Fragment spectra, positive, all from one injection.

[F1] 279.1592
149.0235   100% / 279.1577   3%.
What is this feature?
C16H23O4+; most likely C16H22O4 as [M+H]+. No structure assigned. Likely class: Benzene and substituted derivatives. Confidence 0.87. Observed at 960 s.
Assigned peaks: 149.0235 C8H5O3+ | 279.1577 C16H23O4+ precursor
Chance of each structure for C16H22O4 [M+H]+: Dibutyl phthalate, CCCCOC(=O)c1ccccc1C(=O)OCCCC 0.14 | Diisobutyl phthalate, CC(C)COC(=O)c1ccccc1C(=O)OCC(C)C 0.09 | Octyl hydrogen phthalate, CCCCCCCCOC(=O)c1ccccc1C(=O)O 0.08 | not listed 0.69

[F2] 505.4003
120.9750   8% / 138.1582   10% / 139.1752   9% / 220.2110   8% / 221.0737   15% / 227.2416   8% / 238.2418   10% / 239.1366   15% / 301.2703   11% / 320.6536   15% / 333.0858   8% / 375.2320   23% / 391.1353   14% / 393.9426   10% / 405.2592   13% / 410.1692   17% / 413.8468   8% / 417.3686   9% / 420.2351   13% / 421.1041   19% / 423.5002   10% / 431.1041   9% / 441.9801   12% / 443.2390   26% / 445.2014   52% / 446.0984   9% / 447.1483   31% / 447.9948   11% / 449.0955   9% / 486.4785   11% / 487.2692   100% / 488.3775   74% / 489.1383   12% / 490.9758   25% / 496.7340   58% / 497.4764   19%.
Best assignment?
Tentative composition C30H53N2O4+. A better scan would help confirm this. Some main peaks are unassigned, so the spectrum may be mixed. Observed at 969 s.

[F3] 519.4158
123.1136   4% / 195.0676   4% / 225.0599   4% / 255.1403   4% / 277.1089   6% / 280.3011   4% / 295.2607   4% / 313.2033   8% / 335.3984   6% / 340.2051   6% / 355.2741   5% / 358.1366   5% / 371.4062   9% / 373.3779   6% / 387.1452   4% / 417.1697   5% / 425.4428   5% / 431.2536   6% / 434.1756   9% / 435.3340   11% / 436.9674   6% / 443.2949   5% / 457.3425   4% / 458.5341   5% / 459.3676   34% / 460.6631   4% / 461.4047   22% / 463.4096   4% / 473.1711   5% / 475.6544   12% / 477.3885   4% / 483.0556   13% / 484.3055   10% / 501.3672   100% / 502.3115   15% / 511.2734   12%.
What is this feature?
Tentative composition C31H55N2O4+. A better scan would help confirm this. Observed at 970 s.

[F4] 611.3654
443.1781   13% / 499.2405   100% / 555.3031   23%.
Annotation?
Tentative composition C40H52O3P+. Likely class: Benzene and substituted derivatives. Confidence 0.66. Observed at 978 s.
Assigned peaks: 443.1781 C28H28O3P+ | 499.2405 C32H36O3P+ | 555.3031 C36H44O3P+ (C4H8 lost)
Chance of each structure for C40H51O3P [M+H]+: CC(C)(C)c1ccc(OP(Oc2ccc(-c3ccccc3)cc2)Oc2ccc(C(C)(C)C)cc2C(C)(C)C)c(C(C)(C)C)c1 (in silico) 0.10 | not listed 0.90

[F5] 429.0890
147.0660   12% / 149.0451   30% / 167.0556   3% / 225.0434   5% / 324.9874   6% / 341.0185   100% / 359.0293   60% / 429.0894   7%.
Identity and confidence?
Reads as siloxane background ion. Confidence 0.95. Observed at 981 s.

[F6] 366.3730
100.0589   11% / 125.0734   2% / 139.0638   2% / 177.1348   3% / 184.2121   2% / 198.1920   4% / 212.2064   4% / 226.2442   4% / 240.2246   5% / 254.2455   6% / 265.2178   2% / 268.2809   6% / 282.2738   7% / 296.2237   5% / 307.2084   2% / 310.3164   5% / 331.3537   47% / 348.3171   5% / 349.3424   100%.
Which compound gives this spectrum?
Tentative composition C24H48NO+. Observed at 995 s.

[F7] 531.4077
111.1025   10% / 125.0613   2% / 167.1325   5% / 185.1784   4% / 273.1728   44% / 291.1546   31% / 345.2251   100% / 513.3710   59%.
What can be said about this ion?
Tentative composition C30H59O5S+. A better scan would help confirm this. Some main peaks are unassigned, so the spectrum may be mixed. Observed at 996 s.

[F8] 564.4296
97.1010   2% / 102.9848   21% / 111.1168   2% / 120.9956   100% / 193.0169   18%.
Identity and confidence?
C30H62NO6S+; most likely C30H58O6S as [M+NH4]+. No structure assigned. Confidence 0.83. Observed at 1002 s.
Assigned peaks: 102.9848 C3H3O2S+ | 120.9956 C3H5O3S+ | 193.0169 C6H9O5S+
Chance of each structure for C30H58O6S [M+NH4]+: Propanoic acid, 3,3'-sulfonylbis-, didodecyl ester, CCCCCCCCCCCCOC(=O)CCS(=O)(=O)CCC(=O)OCCCCCCCCCCCC 0.46 | not listed 0.54

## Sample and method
Instrument: LTQ Velos ETD
This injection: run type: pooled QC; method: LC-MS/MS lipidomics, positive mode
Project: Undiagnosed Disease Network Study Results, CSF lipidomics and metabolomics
